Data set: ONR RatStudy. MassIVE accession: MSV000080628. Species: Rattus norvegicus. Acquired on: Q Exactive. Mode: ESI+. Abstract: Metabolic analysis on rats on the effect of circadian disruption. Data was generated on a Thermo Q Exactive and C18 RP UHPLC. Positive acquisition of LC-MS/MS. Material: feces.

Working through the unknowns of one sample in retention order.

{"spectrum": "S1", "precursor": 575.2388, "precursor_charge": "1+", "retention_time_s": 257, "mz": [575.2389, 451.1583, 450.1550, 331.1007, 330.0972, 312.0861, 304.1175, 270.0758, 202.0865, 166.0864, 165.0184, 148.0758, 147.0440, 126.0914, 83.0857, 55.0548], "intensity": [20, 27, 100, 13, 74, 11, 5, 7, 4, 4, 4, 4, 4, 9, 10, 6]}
Fragments with one fitting formula: 83.0857 C6H11+, 55.0548 C4H7+.

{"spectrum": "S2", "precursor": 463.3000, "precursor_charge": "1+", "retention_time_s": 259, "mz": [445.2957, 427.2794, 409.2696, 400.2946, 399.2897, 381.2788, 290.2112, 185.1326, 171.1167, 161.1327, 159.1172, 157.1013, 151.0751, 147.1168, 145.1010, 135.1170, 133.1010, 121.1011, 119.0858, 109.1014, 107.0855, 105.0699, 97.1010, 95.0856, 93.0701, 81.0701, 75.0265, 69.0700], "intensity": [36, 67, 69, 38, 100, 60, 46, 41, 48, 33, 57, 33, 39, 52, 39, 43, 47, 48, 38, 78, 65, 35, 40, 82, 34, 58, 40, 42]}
Mass differences fit 2 H2O to 427.2794, 3 H2O to 409.2696. Fragments with one fitting formula: 171.1167 C13H15+, 161.1327 C12H17+, 159.1172 C12H15+, 157.1013 C12H13+, 147.1168 C11H15+, 145.1010 C11H13+, 135.1170 C10H15+, 133.1010 C10H13+, 121.1011 C9H13+, 119.0858 C9H11+, 109.1014 C8H13+, 107.0855 C8H11+, 105.0699 C8H9+, 97.1010 C7H13+, 95.0856 C7H11+, 93.0701 C7H9+, 81.0701 C6H9+, 69.0700 C5H9+. Candidate ion formulas, none certain: C26H43N2O3S+ (100% of fragment height).

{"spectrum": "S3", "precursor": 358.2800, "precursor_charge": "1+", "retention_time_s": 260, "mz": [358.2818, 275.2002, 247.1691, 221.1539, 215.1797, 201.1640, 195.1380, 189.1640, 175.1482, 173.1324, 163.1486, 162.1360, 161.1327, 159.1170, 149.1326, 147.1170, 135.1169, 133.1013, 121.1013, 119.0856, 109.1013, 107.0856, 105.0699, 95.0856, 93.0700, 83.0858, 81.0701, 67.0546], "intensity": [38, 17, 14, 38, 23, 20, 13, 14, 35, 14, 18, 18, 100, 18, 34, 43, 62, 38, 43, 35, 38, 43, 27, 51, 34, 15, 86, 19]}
Fragments with one fitting formula: 149.1326 C11H17+, 147.1170 C11H15+, 135.1169 C10H15+, 133.1013 C10H13+, 121.1013 C9H13+, 119.0856 C9H11+, 109.1013 C8H13+, 107.0856 C8H11+, 105.0699 C8H9+, 95.0856 C7H11+, 93.0700 C7H9+, 83.0858 C6H11+, 81.0701 C6H9+, 67.0546 C5H7+.

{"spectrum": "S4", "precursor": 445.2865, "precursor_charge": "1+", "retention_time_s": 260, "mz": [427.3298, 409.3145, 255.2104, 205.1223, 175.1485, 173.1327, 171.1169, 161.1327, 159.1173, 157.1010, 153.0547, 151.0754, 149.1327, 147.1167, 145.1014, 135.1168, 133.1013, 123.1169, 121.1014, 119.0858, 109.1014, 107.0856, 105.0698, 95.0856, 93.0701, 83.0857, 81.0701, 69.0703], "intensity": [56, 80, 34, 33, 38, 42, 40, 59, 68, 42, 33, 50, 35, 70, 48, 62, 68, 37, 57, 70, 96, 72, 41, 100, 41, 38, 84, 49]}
Fragments with one fitting formula: 173.1327 C13H17+, 171.1169 C13H15+, 161.1327 C12H17+, 159.1173 C12H15+, 157.1010 C12H13+, 149.1327 C11H17+, 147.1167 C11H15+, 145.1014 C11H13+, 135.1168 C10H15+, 133.1013 C10H13+, 123.1169 C9H15+, 121.1014 C9H13+, 119.0858 C9H11+, 109.1014 C8H13+, 107.0856 C8H11+, 105.0698 C8H9+, 95.0856 C7H11+, 93.0701 C7H9+, 83.0857 C6H11+, 81.0701 C6H9+, 69.0703 C5H9+.

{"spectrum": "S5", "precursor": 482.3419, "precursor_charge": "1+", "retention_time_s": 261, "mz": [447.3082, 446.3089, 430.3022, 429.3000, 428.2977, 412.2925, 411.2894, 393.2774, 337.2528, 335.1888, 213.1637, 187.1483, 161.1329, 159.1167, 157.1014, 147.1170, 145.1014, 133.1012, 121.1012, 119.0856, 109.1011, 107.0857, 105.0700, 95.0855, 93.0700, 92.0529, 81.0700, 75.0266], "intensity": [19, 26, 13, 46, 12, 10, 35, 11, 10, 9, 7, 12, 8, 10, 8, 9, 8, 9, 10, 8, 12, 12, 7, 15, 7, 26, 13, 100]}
Fragments with one fitting formula: 161.1329 C12H17+, 159.1167 C12H15+, 157.1014 C12H13+, 147.1170 C11H15+, 145.1014 C11H13+, 133.1012 C10H13+, 121.1012 C9H13+, 119.0856 C9H11+, 109.1011 C8H13+, 107.0857 C8H11+, 105.0700 C8H9+, 95.0855 C7H11+, 93.0700 C7H9+, 81.0700 C6H9+.

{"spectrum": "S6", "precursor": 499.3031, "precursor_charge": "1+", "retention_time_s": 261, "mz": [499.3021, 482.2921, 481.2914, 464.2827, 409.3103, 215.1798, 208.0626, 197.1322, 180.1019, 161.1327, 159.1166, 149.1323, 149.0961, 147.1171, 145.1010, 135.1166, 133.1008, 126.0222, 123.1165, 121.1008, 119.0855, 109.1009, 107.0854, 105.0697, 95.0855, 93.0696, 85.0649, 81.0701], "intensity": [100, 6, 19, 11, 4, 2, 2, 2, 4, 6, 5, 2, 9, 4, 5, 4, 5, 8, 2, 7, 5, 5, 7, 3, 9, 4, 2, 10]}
Ion C28H44NaO6+, likely [M+Na]+ of C28H44O6; structure open. Estimated probability 0.90.
Peaks: 81.0701 C6H9+; 85.0649 C5H9O+; 93.0696 C7H9+; 95.0855 C7H11+; 105.0697 C8H9+; 107.0854 C8H11+; 109.1009 C8H13+; 119.0855 C9H11+; 121.1008 C9H13+; 123.1165 C9H15+; 133.1008 C10H13+; 135.1166 C10H15+; 145.1010 C11H13+; 147.1171 C11H15+; 149.0961 C10H13O+; 149.1323 C11H17+; 159.1166 C12H15+; 161.1327 C12H17+; 197.1322 C15H17+; 215.1798 C16H23+; 481.2914 C28H42NaO5+ loss of H2O; 499.3021 C28H44NaO6+ (precursor)

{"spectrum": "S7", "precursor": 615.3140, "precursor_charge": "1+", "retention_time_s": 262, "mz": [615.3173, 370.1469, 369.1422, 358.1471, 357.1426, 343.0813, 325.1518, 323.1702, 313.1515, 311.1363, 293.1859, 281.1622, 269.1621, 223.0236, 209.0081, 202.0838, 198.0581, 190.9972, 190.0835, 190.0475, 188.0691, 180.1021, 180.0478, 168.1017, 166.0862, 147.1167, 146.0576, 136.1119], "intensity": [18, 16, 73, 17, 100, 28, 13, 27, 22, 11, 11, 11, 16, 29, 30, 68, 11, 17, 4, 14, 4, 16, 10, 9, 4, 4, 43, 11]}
Ion C33H44N4NaO6+, likely [M+Na]+ of C33H44N4O6; structure open. Class: Tetrapyrroles and derivatives. Estimated probability 0.76.
Peaks: 136.1119 C9H14N+; 146.0576 C7H9NNaO+; 166.0862 C9H12NO2+; 168.1017 C9H14NO2+; 180.1021 C10H14NO2+; 190.0475 C8H9NNaO3+; 202.0838 C10H13NNaO2+; 293.1859 C16H25N2O3+; 343.0813 C17H12N4NaO3+; 357.1426 C17H22N2NaO5+; 369.1422 C18H22N2NaO5+; 615.3173 C33H44N4NaO6+ (precursor)
Ranked candidates for C33H44N4O6 [M+Na]+: 0.23 C=CC1=C(C)C(Cc2[nH]c(CC3=C(CCC(=O)O)C(C)C(=CC4NC(=O)C(C)C4CC)N3)c(CCC(=O)O)c2C)NC1=O; 0.77 not listed

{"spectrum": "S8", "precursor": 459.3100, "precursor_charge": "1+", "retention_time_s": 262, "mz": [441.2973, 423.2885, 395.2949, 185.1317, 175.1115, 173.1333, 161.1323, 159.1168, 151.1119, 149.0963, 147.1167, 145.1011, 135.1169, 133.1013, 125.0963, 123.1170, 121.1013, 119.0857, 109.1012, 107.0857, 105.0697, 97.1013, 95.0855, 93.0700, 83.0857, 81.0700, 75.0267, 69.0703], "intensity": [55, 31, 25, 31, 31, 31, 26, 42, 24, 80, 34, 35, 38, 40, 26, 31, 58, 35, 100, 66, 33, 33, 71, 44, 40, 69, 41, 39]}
Ion formula probably C28H43O5+. Estimated probability 0.85.
Peaks: 69.0703 C5H9+; 81.0700 C6H9+; 83.0857 C6H11+; 93.0700 C7H9+; 95.0855 C7H11+; 97.1013 C7H13+; 105.0697 C8H9+; 107.0857 C8H11+; 109.1012 C8H13+; 119.0857 C9H11+; 121.1013 C9H13+; 123.1170 C9H15+; 125.0963 C8H13O+; 133.1013 C10H13+; 135.1169 C10H15+; 145.1011 C11H13+; 147.1167 C11H15+; 149.0963 C10H13O+; 151.1119 C10H15O+; 159.1168 C12H15+; 161.1323 C12H17+; 173.1333 C13H17+; 175.1115 C12H15O+; 185.1317 C14H17+; 395.2949 C27H39O2+ loss of CH2O2 + H2O; 423.2885 C28H39O3+ loss of 2 H2O

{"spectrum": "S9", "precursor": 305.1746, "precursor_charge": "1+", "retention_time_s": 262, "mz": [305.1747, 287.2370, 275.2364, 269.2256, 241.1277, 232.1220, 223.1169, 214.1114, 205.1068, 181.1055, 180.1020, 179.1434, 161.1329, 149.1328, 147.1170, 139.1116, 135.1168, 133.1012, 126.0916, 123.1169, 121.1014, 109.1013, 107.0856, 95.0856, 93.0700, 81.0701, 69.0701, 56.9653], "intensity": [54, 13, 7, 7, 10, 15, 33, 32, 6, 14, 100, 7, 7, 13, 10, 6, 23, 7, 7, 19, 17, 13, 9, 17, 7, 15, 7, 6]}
Ion formula probably C18H25O4+. This scan alone may not settle the call. Some main peaks are unassigned, so the spectrum may be mixed.

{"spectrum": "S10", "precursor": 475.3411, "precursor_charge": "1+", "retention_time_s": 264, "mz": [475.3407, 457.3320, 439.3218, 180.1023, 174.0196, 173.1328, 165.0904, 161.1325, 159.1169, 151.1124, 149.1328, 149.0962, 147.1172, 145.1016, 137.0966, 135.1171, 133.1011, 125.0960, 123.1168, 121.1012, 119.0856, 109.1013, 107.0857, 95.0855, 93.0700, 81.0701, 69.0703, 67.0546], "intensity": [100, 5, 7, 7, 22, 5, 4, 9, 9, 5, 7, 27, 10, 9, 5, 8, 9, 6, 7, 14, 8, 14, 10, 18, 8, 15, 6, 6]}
Ion C29H47O5+, likely [M+H]+ of C29H46O5; structure open. Estimated probability 0.73.
Peaks: 67.0546 C5H7+; 69.0703 C5H9+; 81.0701 C6H9+; 93.0700 C7H9+; 95.0855 C7H11+; 107.0857 C8H11+; 109.1013 C8H13+; 119.0856 C9H11+; 121.1012 C9H13+; 123.1168 C9H15+; 125.0960 C8H13O+; 133.1011 C10H13+; 135.1171 C10H15+; 137.0966 C9H13O+; 145.1016 C11H13+; 147.1172 C11H15+; 149.0962 C10H13O+; 149.1328 C11H17+; 151.1124 C10H15O+; 159.1169 C12H15+; 161.1325 C12H17+; 165.0904 C10H13O2+; 173.1328 C13H17+; 439.3218 C29H43O3+ loss of 2 H2O; 457.3320 C29H45O4+ loss of H2O; 475.3407 C29H47O5+ (precursor)

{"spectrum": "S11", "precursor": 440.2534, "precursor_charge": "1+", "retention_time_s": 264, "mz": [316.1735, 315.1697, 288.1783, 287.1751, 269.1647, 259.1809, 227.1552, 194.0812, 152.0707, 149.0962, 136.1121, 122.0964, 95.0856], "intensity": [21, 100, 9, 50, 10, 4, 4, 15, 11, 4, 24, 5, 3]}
Ion formula probably C25H34N3O4+. The call may need more than this one scan. Estimated probability 0.52.
Peaks: 122.0964 C8H12N+; 136.1121 C9H14N+; 149.0962 C10H13O+; 152.0707 C8H10NO2+; 194.0812 C10H12NO3+; 227.1552 C15H19N2+; 269.1647 C17H21N2O+; 287.1751 C17H23N2O2+; 315.1697 C18H23N2O3+

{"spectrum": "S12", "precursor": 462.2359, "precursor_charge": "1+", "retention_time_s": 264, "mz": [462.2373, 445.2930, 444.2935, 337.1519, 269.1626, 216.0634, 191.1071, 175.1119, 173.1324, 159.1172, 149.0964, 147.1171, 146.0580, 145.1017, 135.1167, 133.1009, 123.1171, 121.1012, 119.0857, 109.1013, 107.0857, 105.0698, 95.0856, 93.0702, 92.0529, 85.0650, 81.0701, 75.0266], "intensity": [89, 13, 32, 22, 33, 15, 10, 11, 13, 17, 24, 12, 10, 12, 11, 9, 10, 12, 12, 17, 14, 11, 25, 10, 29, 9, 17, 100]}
Fragments with one fitting formula: 173.1324 C13H17+, 159.1172 C12H15+, 149.0964 C10H13O+, 147.1171 C11H15+, 145.1017 C11H13+, 135.1167 C10H15+, 133.1009 C10H13+, 123.1171 C9H15+, 121.1012 C9H13+, 119.0857 C9H11+, 109.1013 C8H13+, 107.0857 C8H11+, 105.0698 C8H9+, 95.0856 C7H11+, 93.0702 C7H9+, 85.0650 C5H9O+, 81.0701 C6H9+.

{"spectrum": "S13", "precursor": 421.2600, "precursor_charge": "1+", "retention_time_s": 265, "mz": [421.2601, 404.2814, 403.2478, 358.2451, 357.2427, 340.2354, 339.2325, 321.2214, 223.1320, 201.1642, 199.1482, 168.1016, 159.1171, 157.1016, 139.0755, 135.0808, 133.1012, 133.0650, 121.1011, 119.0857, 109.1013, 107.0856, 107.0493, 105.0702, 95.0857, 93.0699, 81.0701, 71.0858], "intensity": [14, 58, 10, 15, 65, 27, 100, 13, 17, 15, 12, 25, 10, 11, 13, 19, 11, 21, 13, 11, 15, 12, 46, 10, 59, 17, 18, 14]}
Ion C24H37O6+, likely [M+H]+ of C24H36O6; structure open. Estimated probability 0.84.
Peaks: 71.0858 C5H11+; 81.0701 C6H9+; 93.0699 C7H9+; 95.0857 C7H11+; 105.0702 C8H9+; 107.0493 C7H7O+; 107.0856 C8H11+; 109.1013 C8H13+; 119.0857 C9H11+; 121.1011 C9H13+; 133.0650 C9H9O+; 133.1012 C10H13+; 135.0808 C9H11O+; 139.0755 C8H11O2+; 157.1016 C12H13+; 159.1171 C12H15+; 199.1482 C15H19+; 201.1642 C15H21+; 223.1320 C13H19O3+; 321.2214 C23H29O+; 339.2325 C23H31O2+ loss of CH6O4; 357.2427 C23H33O3+ loss of CH2O2 + H2O; 403.2478 C24H35O5+ loss of H2O; 421.2601 C24H37O6+ (precursor)

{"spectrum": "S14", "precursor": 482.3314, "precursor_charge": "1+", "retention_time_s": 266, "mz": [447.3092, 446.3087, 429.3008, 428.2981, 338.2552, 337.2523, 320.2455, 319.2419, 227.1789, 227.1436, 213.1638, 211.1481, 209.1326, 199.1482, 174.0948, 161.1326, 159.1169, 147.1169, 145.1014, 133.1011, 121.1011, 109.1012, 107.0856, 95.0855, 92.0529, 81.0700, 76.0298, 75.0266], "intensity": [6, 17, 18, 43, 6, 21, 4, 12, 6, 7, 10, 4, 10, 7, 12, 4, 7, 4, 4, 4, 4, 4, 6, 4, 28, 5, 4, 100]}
[M+H]+ of C27H47NO4S; best candidate, uncertain: CSCCNC(=O)CCC(C)C1CCC2C3C(O)C(O)C4CC(O)CCC4(C)C3CCC12C. Estimated probability 0.55.
Peaks: 75.0266 C3H7S+; 81.0700 C6H9+; 92.0529 C3H10NS+; 95.0855 C7H11+; 107.0856 C8H11+; 109.1012 C8H13+; 133.1011 C10H13+; 145.1014 C11H13+; 147.1169 C11H15+; 159.1169 C12H15+; 174.0948 C8H16NOS+; 199.1482 C15H19+; 209.1326 C16H17+; 213.1638 C16H21+; 227.1436 C16H19O+; 227.1789 C17H23+; 319.2419 C24H31+; 337.2523 C24H33O+; 428.2981 C27H42NOS+ loss of 3 H2O; 446.3087 C27H44NO2S+ loss of 2 H2O
Ranked candidates for C27H47NO4S [M+H]+: 0.55 CSCCNC(=O)CCC(C)C1CCC2C3C(O)C(O)C4CC(O)CCC4(C)C3CCC12C; 0.17 CSCCNC(=O)CCC(C)C1CCC2C3C(O)CC4CC(O)CCC4(C)C3CC(O)C12C; 0.28 not listed

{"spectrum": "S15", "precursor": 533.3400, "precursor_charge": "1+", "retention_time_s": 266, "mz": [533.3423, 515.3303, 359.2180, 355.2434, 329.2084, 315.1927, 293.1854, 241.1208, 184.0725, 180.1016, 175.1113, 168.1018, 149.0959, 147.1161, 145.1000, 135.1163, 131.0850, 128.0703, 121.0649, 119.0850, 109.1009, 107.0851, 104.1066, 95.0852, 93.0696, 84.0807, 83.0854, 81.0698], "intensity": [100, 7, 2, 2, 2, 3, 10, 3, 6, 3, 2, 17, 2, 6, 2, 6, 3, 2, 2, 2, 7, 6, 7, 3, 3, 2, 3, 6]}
Mass differences fit H2O to 515.3303. Fragments with one fitting formula: 147.1161 C11H15+, 135.1163 C10H15+, 131.0850 C10H11+, 119.0850 C9H11+, 109.1009 C8H13+, 107.0851 C8H11+, 104.1066 C5H14NO+, 95.0852 C7H11+, 93.0696 C7H9+, 84.0807 C5H10N+, 83.0854 C6H11+, 81.0698 C6H9+.
